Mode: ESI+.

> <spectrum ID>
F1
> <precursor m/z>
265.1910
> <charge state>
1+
265.1909  999 = C15H25N2O2+ precursor
101.0602  549 = C5H9O2+
165.1387  526 = C10H17N2+
55.0551  238 = C4H7+
109.0765  150 = C6H9N2+
83.0497  131 = C5H7O+
182.0507  68
209.1294  50 = C11H17N2O2+ loss of C4H8
59.0501  44 = C3H7O+
72.0816  40 = C4H10N+
166.1413  36
115.0596  34
74.9898  33
85.9277  30
105.0611  29
Assignment: Best ion formula, uncertain: C15H25N2O2+. Estimated probability 0.63. Retention time: 2.9 min.

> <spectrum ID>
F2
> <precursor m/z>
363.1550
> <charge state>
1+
194.0812  999 = C10H12NO3+
152.0706  444 = C8H10NO2+
166.0862  428 = C9H12NO2+
345.1448  118 = C18H21N2O5+ loss of H2O
363.1541  101 = C18H23N2O6+ precursor
275.1397  99 = C15H19N2O3+ loss of C3H4O3
303.1347  71 = C16H19N2O4+ loss of C2H4O2
195.0848  65
317.1495  59 = C17H21N2O4+ loss of CH2O2
122.0968  52 = C8H12N+
204.0314  52
136.0753  40 = C8H10NO+
Assignment: Best ion formula, uncertain: C18H23N2O6+. Estimated probability 0.50. Retention time: 2.9 min.

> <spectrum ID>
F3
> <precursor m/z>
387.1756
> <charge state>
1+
219.0764  999
107.0705  854 = C4H11O3+
89.0604  475 = C4H9O2+
281.1145  337 = C13H17N2O5+
325.1403  170 = C15H21N2O6+ loss of C2H6O2
387.1760  107 = C17H27N2O8+ precursor
193.0616  101 = C9H9N2O3+
86.0969  100 = C5H12N+
149.0709  81 = C8H9N2O+
194.0501  78
184.8295  74
163.0748  73 = C10H11O2+
105.8718  72
135.9426  72
83.0864  68 = C6H11+
Assignment: The ion is C17H27N2O8+. Class: Benzene and substituted derivatives. Estimated probability 1.00. Retention time: 3.0 min.

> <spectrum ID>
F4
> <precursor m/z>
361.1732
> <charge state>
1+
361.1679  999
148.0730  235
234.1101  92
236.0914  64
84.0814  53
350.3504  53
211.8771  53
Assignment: Candidate ion formulas, none certain: C17H26N2NaO5+, score 0.09. Small ions: 84.0814 C5H10N+. Possible markers: 84.0814 (lysine or pipecolate immonium). Retention time: 3.0 min.

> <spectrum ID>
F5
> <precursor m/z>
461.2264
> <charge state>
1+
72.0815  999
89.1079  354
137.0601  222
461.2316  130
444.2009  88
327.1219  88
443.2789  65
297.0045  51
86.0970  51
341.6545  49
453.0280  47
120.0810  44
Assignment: Candidate ion formulas, none certain: C24H33N2O7+, score 0.34; C28H33N2O2S+, score 0.11. Small ions: 137.0601 C8H9O2+, 89.1079 C4H13N2+, 86.0970 C5H12N+, 72.0815 C4H10N+. Retention time: 3.0 min.

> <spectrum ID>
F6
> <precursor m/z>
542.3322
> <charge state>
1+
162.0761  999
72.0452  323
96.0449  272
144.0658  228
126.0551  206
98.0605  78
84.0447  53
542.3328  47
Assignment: Candidate ion formulas, none certain: C28H48NO9+, score 0.76. Assuming C28H48NO9+: fragment formulas: 162.0761 C6H12NO4+, 144.0658 C6H10NO3+, 126.0551 C6H8NO2+, 98.0605 C5H8NO+, 96.0449 C5H6NO+, 84.0447 C4H6NO+, 72.0452 C3H6NO+. Retention time: 3.1 min.

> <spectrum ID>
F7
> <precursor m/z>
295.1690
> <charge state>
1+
249.1637  999 = C19H21+ loss of CH2O2
295.1682  685 = C20H23O2+ precursor
209.1315  121
250.1668  91
267.1373  87 = C18H19O2+ loss of C2H4
181.1004  76
119.0856  74 = C9H11+
207.1141  69
267.9299  67
84.0817  65
81.0704  64 = C6H9+
109.9262  63
86.8846  59
73.0251  58
111.9581  58
87.9546  53
55.0550  52 = C4H7+
Assignment: Best ion formula, uncertain: C20H23O2+. Possibly formed in the source. Estimated probability 0.71. Retention time: 2.9 min.

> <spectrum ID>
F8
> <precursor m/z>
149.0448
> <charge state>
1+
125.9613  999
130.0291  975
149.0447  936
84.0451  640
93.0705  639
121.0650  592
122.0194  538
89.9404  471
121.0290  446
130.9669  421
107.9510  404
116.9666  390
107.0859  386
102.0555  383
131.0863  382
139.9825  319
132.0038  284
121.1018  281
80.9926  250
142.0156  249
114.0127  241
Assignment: Small ions: 84.0451 C4H6NO+. Possible markers: 84.0451 (glutamate or glutamine fragment). Retention time: 2.9 min.

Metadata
Sample origin: Rattus norvegicus
Acquired on: Q Exactive
Study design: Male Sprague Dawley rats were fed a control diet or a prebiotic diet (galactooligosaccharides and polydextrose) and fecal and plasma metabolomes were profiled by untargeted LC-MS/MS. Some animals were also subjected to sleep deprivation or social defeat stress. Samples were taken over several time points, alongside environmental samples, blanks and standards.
Sleep: ad libitum
Method: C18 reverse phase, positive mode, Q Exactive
Treatment: control diet
Material: feces
Strain: Sprague Dawley
Time: time point 3
Latitude and longitude as deposited: 42.06 N, 87.67 W
Extract: methanol-water methanol-water (1:1)
Dataset: ONR Primary - Stool and Plasma
Accession: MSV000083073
